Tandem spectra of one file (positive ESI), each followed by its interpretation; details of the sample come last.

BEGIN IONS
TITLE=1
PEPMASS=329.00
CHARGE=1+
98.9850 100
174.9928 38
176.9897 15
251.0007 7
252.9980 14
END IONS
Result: Unknown. Retention 0.8 min.

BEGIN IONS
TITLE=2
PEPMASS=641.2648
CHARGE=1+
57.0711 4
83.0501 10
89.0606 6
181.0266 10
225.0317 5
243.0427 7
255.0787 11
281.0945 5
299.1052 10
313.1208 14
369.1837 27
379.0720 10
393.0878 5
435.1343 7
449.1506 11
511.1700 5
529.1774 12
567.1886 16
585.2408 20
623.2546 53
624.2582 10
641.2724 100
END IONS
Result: Fragments with one fitting formula: 89.0606 C4H9O2+, 83.0501 C5H7O+. Retention 1.1 min.

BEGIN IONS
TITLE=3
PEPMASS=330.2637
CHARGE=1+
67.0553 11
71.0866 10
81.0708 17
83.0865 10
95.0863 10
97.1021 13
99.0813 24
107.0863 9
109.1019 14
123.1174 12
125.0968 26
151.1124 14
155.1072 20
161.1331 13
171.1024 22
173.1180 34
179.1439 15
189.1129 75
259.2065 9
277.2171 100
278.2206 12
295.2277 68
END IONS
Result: Fragments with one fitting formula: 173.1180 C9H17O3+, 171.1024 C9H15O3+, 155.1072 C9H15O2+, 125.0968 C8H13O+, 123.1174 C9H15+, 109.1019 C8H13+, 107.0863 C8H11+, 99.0813 C6H11O+, 97.1021 C7H13+, 95.0863 C7H11+, 83.0865 C6H11+, 81.0708 C6H9+, 71.0866 C5H11+. Retention 1.4 min.

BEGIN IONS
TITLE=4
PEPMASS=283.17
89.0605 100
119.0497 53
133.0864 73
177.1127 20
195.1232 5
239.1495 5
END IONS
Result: Fragments with one fitting formula: 133.0864 C6H13O3+, 89.0605 C4H9O2+. Retention 1.5 min.

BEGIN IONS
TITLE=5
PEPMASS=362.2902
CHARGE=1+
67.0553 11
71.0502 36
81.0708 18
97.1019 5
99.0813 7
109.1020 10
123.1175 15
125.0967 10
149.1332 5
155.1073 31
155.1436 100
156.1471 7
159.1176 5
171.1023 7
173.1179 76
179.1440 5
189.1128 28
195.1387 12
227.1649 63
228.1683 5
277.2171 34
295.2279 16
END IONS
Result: Fragments with one fitting formula: 159.1176 C12H15+, 155.1436 C10H19O+, 155.1073 C9H15O2+, 149.1332 C11H17+, 125.0967 C8H13O+, 123.1175 C9H15+, 109.1020 C8H13+, 99.0813 C6H11O+, 97.1019 C7H13+, 81.0708 C6H9+, 71.0502 C4H7O+, 67.0553 C5H7+. Retention 1.9 min.

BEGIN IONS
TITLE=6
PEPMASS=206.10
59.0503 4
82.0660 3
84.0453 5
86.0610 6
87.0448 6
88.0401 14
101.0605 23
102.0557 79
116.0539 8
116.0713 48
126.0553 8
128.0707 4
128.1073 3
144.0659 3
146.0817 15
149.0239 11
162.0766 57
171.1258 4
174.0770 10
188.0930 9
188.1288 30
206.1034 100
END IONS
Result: Unknown. Retention 2.0 min.

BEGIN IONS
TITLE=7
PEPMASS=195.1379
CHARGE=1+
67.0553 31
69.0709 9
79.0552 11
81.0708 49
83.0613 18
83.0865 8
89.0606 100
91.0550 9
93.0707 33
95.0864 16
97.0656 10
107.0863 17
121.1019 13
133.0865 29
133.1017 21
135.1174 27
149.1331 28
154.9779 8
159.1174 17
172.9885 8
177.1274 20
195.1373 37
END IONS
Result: Fragments with one fitting formula: 149.1331 C11H17+, 135.1174 C10H15+, 133.1017 C10H13+, 121.1019 C9H13+, 107.0863 C8H11+, 97.0656 C6H9O+, 95.0864 C7H11+, 93.0707 C7H9+, 91.0550 C7H7+, 89.0606 C4H9O2+, 83.0865 C6H11+, 81.0708 C6H9+, 79.0552 C6H7+, 69.0709 C5H9+, 67.0553 C5H7+. Retention 2.0 min.

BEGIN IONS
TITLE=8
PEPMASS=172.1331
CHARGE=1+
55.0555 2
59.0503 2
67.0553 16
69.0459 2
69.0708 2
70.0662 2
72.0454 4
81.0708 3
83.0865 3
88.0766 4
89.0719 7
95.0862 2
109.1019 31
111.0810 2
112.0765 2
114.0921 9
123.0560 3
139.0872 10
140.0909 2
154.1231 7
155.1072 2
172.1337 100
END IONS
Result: Fragments with one fitting formula: 155.1072 C9H15O2+, 114.0921 C6H12NO+, 112.0765 C6H10NO+, 111.0810 C7H11O+, 109.1019 C8H13+, 95.0862 C7H11+, 88.0766 C4H10NO+, 83.0865 C6H11+, 81.0708 C6H9+, 72.0454 C3H6NO+, 70.0662 C4H8N+, 69.0708 C5H9+, 67.0553 C5H7+. Retention 2.0 min.

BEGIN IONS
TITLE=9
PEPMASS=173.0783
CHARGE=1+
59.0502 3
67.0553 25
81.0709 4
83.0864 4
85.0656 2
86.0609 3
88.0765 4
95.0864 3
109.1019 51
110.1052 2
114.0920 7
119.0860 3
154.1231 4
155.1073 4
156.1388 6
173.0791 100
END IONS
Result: No confident match or formula. Retention 2.0 min.

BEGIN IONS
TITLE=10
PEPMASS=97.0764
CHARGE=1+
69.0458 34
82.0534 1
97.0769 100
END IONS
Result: Fragments with one fitting formula: 69.0458 C3H5N2+. Retention 2.0 min.

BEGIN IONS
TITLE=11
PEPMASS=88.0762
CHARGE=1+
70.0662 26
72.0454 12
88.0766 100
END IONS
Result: Fragments with one fitting formula: 72.0454 C3H6NO+, 70.0662 C4H8N+. Retention 2.0 min.

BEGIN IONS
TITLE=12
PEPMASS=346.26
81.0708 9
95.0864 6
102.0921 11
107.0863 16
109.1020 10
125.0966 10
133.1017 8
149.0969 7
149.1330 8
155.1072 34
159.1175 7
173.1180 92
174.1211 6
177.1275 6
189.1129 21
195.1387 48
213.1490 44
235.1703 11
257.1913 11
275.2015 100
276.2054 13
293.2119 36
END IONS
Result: Fragments with one fitting formula: 173.1180 C9H17O3+, 155.1072 C9H15O2+, 133.1017 C10H13+, 125.0966 C8H13O+, 109.1020 C8H13+, 107.0863 C8H11+, 102.0921 C5H12NO+, 95.0864 C7H11+, 81.0708 C6H9+. Retention 2.1 min.

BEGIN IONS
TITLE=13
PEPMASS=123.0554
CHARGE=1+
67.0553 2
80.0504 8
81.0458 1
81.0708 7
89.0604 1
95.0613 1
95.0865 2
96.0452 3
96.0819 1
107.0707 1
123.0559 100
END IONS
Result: Fragments with one fitting formula: 96.0452 C5H6NO+, 95.0613 C5H7N2+, 81.0458 C4H5N2+, 80.0504 C5H6N+, 67.0553 C5H7+. Retention 2.1 min.

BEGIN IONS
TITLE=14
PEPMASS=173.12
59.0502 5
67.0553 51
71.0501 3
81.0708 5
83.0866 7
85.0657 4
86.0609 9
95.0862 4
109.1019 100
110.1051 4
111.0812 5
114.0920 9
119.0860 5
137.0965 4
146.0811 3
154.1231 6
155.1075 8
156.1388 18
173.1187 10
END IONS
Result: Fragments with one fitting formula: 155.1075 C9H15O2+, 119.0860 C9H11+, 109.1019 C8H13+, 83.0866 C6H11+, 67.0553 C5H7+. Retention 2.1 min.

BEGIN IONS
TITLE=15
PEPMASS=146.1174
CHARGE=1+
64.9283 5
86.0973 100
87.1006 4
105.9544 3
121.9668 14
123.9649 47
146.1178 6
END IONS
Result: Fragments with one fitting formula: 86.0973 C5H12N+. Retention 2.2 min.

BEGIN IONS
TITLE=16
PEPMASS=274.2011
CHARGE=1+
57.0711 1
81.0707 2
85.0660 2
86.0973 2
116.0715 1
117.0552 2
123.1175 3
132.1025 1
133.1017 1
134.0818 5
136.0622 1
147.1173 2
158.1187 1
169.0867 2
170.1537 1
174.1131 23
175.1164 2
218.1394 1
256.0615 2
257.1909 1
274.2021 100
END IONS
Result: Fragments with one fitting formula: 158.1187 C8H16NO2+, 134.0818 C5H12NO3+, 132.1025 C6H14NO2+, 123.1175 C9H15+, 117.0552 C5H9O3+, 116.0715 C5H10NO2+, 86.0973 C5H12N+, 81.0707 C6H9+. Retention 2.2 min.

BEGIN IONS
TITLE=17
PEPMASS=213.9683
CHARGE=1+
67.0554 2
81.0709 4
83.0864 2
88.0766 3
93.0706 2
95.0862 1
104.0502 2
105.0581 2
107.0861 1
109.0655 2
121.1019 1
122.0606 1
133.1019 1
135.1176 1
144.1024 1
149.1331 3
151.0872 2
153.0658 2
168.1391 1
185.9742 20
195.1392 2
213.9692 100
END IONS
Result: No confident match or formula. Retention 2.2 min.

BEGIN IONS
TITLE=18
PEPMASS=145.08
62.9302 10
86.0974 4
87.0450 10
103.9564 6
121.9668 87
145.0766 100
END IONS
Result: Fragments with one fitting formula: 86.0974 C5H12N+. Retention 2.2 min.

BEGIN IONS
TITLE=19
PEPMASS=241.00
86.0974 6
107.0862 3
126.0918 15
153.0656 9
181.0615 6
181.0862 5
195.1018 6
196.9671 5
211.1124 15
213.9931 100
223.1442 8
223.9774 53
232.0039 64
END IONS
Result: No confident match or formula. Retention 2.3 min.

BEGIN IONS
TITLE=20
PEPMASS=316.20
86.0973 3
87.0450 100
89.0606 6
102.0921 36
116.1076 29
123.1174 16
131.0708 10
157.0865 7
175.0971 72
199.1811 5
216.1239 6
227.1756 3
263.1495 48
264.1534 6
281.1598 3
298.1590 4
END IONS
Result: Fragments with one fitting formula: 123.1174 C9H15+, 116.1076 C6H14NO+, 102.0921 C5H12NO+, 89.0606 C4H9O2+, 87.0450 C4H7O2+. Retention 2.3 min.

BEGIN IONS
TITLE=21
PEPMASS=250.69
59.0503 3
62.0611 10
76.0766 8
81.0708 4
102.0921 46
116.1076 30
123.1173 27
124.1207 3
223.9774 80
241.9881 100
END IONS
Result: No confident match or formula. Retention 2.3 min.

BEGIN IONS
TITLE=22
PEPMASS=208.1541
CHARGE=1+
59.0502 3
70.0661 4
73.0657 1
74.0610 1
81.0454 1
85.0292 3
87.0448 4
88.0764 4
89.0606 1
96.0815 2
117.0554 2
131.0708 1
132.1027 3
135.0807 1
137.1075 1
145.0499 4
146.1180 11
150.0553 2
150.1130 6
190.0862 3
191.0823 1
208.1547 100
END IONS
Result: Fragments with one fitting formula: 150.1130 C6H16NO3+, 137.1075 C8H13N2+, 132.1027 C6H14NO2+, 89.0606 C4H9O2+, 88.0764 C4H10NO+, 74.0610 C3H8NO+, 73.0657 C4H9O+, 59.0502 C3H7O+. Retention 2.3 min.

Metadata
Species: Avena barbata
Instrument: Q Exactive
Study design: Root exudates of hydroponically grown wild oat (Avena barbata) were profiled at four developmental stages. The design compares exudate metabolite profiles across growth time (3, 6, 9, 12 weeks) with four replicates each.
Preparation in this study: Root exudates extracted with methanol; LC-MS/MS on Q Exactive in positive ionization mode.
Setting: hydroponic culture
Method: positive mode, MS/MS, Q Exactive
Time: 3 weeks
Material: root exudate
Extract: methanol
Data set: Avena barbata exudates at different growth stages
